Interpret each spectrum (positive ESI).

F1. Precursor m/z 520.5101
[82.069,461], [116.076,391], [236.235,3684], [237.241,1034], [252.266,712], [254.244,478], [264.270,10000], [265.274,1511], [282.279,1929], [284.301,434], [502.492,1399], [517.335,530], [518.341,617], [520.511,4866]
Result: Ion formula C34H66NO2+; adduct and structure open. A better scan would help confirm this. RT = 9.9 min

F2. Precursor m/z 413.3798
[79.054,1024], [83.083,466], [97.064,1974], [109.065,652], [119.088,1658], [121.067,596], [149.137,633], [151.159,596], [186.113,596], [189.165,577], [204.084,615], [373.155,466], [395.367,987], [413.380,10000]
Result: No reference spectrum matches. No formula scored well. Low-mass fragments fit 109.065 C7H9O+, 97.064 C6H9O+, 79.054 C6H7+. RT = 9.9 min

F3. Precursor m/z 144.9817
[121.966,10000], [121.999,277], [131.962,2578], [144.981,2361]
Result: Ion formula C2H7ClO3P+; adduct and structure open. A better scan would help confirm this. Much of the strong signal is not assigned to this ion. RT = 10.0 min

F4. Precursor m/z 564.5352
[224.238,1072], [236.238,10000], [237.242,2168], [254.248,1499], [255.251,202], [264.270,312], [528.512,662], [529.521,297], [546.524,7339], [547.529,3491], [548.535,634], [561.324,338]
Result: Tentatively the lipid Cer 36:2;O2 (C36H69NO3, [M+H]+). RT = 9.9 min.
Assigned peaks: 546.524 C36H68NO2+ | 528.512 C36H66NO+ | 254.248 C16H32NO+ | 236.238 C16H30N+

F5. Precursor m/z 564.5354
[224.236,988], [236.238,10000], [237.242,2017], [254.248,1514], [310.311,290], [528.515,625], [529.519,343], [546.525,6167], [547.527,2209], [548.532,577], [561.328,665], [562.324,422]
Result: Ion formula C36H70NO3+; adduct and structure open. RT = 9.9 min

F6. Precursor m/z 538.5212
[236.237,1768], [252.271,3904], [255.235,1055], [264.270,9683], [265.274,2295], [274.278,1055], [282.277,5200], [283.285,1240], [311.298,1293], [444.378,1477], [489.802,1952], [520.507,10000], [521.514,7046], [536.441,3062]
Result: Ion formula C34H68NO3+; adduct and structure open. A better scan would help confirm this. RT = 9.8 min

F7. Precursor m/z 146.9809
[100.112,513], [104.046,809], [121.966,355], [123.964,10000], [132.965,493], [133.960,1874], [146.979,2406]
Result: Reads as inorganic or metal-containing ion. RT = 10.0 min

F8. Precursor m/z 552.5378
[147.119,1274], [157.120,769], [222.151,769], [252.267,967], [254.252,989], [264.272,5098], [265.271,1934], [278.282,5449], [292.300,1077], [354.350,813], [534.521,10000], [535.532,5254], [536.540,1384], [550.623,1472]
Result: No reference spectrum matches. No formula scored well. RT = 10.1 min

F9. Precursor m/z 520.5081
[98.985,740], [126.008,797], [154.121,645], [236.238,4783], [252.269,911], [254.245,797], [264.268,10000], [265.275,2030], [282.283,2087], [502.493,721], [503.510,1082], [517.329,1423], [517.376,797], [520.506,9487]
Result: Ion formula C34H66NO2+; adduct and structure open. A better scan would help confirm this. RT = 9.9 min

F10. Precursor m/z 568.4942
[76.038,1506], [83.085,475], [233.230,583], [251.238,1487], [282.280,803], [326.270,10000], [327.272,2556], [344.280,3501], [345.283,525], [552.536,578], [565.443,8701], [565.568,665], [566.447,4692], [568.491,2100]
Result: Ion formula C34H66NO5+; adduct and structure open. A better scan would help confirm this. RT = 9.7 min

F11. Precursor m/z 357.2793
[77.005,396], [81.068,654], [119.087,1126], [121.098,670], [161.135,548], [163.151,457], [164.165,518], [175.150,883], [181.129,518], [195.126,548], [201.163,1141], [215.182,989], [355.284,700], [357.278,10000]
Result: Tentative composition C24H37O2+. RT = 10.2 min

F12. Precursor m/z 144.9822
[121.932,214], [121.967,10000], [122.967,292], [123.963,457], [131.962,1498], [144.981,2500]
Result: Reads as inorganic or metal-containing ion. RT = 10.0 min

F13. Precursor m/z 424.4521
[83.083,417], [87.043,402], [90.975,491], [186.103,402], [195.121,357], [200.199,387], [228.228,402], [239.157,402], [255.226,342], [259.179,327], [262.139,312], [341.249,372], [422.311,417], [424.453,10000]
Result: Tentative composition C28H58NO+. A better scan would help confirm this. RT = 10.0 min

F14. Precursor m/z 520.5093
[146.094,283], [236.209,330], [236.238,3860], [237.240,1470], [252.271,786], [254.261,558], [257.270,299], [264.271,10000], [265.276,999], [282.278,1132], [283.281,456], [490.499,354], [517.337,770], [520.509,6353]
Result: Ion formula C34H66NO2+; adduct and structure open. A better scan would help confirm this. RT = 9.9 min

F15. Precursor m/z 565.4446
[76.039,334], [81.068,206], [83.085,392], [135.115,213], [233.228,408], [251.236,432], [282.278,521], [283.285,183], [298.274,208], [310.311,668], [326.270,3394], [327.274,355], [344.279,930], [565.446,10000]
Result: Tentative composition C32H62NaO6+. Another ion of the same compound would help confirm this. RT = 9.7 min

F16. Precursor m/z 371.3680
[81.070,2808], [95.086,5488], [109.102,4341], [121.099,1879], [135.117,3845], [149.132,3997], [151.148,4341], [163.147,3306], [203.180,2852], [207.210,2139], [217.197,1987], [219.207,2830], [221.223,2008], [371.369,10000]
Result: Ion formula C27H47+; adduct and structure open. A better scan would help confirm this. RT = 9.9 min

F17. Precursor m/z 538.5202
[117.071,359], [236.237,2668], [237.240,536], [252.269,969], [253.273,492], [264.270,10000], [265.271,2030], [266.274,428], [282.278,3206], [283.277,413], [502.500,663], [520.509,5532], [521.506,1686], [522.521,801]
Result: Ion formula C34H68NO3+; adduct and structure open. A better scan would help confirm this. RT = 9.9 min

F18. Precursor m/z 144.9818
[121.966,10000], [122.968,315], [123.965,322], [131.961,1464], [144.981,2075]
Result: Reads as inorganic or metal-containing ion. RT = 10.0 min

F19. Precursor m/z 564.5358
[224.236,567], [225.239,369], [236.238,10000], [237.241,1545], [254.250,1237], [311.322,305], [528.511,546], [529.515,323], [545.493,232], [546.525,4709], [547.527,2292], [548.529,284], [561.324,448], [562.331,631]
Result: Ion formula C36H70NO3+; adduct and structure open. A better scan would help confirm this. RT = 9.9 min

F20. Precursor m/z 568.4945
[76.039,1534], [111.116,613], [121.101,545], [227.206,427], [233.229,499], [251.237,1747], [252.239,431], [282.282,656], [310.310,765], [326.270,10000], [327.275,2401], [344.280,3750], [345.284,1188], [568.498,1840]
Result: Ion formula C34H66NO5+; adduct and structure open. A better scan would help confirm this. RT = 9.8 min

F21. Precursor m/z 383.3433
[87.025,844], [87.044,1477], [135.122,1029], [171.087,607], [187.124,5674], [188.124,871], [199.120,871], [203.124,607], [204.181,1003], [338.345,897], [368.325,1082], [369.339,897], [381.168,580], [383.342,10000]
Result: Tentative composition C26H43N2+. A better scan would help confirm this. RT = 9.8 min

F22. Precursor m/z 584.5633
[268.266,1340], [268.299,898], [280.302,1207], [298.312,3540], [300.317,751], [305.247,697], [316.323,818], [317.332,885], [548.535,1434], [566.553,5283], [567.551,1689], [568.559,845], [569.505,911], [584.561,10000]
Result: Ion formula C36H74NO4+; adduct and structure open. A better scan would help confirm this. RT = 9.9 min

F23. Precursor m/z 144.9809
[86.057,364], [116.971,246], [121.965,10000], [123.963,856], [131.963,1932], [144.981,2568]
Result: Reads as inorganic or metal-containing ion. RT = 10.1 min

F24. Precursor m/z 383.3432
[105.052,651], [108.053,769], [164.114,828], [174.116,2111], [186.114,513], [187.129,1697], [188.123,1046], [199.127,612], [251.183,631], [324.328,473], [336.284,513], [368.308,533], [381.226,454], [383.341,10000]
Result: Tentative composition C26H43N2+. A better scan would help confirm this. RT = 9.8 min

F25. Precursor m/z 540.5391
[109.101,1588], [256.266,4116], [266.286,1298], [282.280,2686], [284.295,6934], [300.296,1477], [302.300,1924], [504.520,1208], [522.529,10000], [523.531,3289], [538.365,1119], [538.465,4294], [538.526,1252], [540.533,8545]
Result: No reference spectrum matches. No formula scored well. Mass differences fit H2O to 522.529. Low-mass fragments fit 109.101 C8H13+. RT = 10.2 min

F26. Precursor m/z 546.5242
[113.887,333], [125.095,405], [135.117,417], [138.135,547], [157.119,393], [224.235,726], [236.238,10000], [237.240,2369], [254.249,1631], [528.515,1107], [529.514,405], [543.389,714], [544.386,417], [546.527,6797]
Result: Ion C36H68NO2+, likely [M+H]+ of C36H67NO2; structure open. Likely class: Sphingolipids. A better scan would help confirm this. RT = 9.9 min.
Assigned peaks: 546.527 precursor | 236.238 C16H30N+ | 135.117 C10H15+ | 125.095 C8H13O+

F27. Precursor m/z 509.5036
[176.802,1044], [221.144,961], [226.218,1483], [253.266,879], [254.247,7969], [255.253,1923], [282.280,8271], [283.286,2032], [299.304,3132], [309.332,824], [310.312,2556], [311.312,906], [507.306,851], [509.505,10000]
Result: Tentative composition C32H65N2O2+. A better scan would help confirm this. RT = 9.7 min.
Assigned peaks: 509.505 precursor | 282.280 C18H36NO+ | 254.247 C16H32NO+
Structure candidates for C32H64N2O2 [M+H]+, most likely first: N-[2-(tetradecanoylamino)ethyl]hexadecanamide, CCCCCCCCCCCCCCCC(=O)NCCNC(=O)CCCCCCCCCCCCC, p=0.11 | N-[4-(tetradecanoylamino)butyl]tetradecanamide, CCCCCCCCCCCCCC(=O)NCCCCNC(=O)CCCCCCCCCCCCC, p=0.03 | other, p=0.86

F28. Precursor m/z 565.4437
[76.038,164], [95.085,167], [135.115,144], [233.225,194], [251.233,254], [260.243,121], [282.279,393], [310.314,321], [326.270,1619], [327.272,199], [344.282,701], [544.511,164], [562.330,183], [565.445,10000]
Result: Tentative composition C32H62NaO6+. Another ion of the same compound would help confirm this. RT = 9.7 min

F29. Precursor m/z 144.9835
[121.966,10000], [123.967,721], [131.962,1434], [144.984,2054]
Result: Tentative composition C5H2N2NaS+. A better scan would help confirm this. Much of the strong signal is not assigned to this ion. RT = 10.0 min

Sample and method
Organism: Homo sapiens
Mass spectrometer: maXis impact HD
Material: stool (fecal swab)
Extract: 90% ethanol-water
Method: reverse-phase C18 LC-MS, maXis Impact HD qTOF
Study: American Gut Phase 1 - Metabolomics
Repository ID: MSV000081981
